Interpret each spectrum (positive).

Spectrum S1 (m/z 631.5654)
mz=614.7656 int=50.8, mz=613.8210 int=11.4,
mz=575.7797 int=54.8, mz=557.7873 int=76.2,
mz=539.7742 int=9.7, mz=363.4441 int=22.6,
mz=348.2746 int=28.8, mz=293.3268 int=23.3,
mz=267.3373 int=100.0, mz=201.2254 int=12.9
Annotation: Tentative composition C41H75O4+. A better scan would help confirm this. RT 54.7 min.

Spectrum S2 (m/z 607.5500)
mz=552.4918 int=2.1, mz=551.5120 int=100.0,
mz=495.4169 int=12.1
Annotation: Reads as inorganic or metal-containing ion. Confidence 0.65. RT 55.0 min.

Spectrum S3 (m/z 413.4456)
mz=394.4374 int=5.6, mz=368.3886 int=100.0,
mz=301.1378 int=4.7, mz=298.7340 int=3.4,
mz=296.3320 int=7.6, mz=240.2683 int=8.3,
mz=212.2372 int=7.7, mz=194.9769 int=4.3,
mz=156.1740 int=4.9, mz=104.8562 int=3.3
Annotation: Tentative formulas, best first: C26H57N2O+ (score 0.66, explains 60%). Top candidate: [M+H]+ of C26H56N2O. Under C26H57N2O+: main product ions: 368.3886 C24H50NO+, 296.3320 C20H42N+, 240.2683 C16H34N+, 212.2372 C14H30N+, 156.1740 C10H22N+. Precursor loses C2H7N to 368.3886. RT 55.0 min.

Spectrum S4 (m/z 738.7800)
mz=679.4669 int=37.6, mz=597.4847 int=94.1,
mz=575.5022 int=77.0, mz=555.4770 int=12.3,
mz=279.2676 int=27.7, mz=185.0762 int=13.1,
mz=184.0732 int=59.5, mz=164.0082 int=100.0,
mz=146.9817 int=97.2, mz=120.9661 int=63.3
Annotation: No confident match or formula. RT 55.0 min.

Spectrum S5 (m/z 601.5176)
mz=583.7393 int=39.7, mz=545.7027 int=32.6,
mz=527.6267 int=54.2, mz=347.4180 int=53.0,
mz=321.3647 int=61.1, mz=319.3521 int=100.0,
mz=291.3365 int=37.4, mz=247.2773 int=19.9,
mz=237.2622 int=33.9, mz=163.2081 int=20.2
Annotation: Tentative composition C39H69O4+. A better scan would help confirm this. RT 55.1 min.

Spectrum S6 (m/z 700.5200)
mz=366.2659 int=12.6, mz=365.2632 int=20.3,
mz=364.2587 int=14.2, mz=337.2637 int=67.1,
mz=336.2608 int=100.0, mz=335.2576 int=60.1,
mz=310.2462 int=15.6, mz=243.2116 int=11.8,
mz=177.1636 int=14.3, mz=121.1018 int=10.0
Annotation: Low-mass fragments fit 121.1018 C9H13+. RT 55.3 min.

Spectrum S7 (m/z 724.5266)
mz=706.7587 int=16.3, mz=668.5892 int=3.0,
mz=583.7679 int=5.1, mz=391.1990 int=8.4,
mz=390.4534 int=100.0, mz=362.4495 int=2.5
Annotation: Ion formula C41H75NO7P+; adduct and structure open. A better scan would help confirm this. Much of the strong signal is not assigned to this ion. RT 55.5 min.

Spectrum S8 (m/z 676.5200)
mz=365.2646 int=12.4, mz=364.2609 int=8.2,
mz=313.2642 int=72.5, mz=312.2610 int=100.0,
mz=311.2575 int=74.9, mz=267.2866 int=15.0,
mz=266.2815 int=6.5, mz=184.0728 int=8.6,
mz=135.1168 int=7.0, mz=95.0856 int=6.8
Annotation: Low-mass fragments fit 135.1168 C10H15+, 95.0856 C7H11+. RT 55.6 min.

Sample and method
Species: Homo sapiens
Mass spectrometer: LTQ Orbitrap Velos
Material: primary human airway epithelial cells
Method: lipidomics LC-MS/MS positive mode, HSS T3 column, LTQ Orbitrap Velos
Treatment: mock infection
Time: 0 h
Title: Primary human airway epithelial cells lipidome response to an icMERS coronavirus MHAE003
